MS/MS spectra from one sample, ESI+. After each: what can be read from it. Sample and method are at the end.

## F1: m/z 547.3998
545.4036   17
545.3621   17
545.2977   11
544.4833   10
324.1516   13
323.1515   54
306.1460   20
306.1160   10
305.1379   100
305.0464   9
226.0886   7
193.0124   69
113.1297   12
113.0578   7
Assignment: Fragment formulas: 305.1379 C17H21O5+, 193.0124 C9H5O5+. [M+H]+ of C33H54O6; a weak lead is Tris(2-ethylhexyl)trimellitate, CCCCC(CC)COC(=O)c1ccc(C(=O)OCC(CC)CCCC)c(C(=O)OCC(CC)CCCC)c1 or something close to it. Likely class: Benzene and substituted derivatives. Confidence 0.64. RT 577 s.
Possible structures for C33H54O6 [M+H]+ (probability): 29% Tris(2-ethylhexyl)trimellitate, CCCCC(CC)COC(=O)c1ccc(C(=O)OCC(CC)CCCC)c(C(=O)OCC(CC)CCCC)c1; 25% trioctyl benzene-1,2,4-tricarboxylate, CCCCCCCCOC(=O)c1ccc(C(=O)OCCCCCCCC)c(C(=O)OCCCCCCCC)c1; 46% other

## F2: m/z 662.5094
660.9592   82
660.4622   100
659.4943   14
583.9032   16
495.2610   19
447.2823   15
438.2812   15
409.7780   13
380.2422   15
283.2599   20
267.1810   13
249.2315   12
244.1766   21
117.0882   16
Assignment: Not annotated. RT 572 s.

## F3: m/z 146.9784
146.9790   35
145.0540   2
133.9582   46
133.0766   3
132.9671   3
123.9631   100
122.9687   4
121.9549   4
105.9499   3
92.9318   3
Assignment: Reads as inorganic or metal-containing ion. Confidence 0.80. RT 566 s.
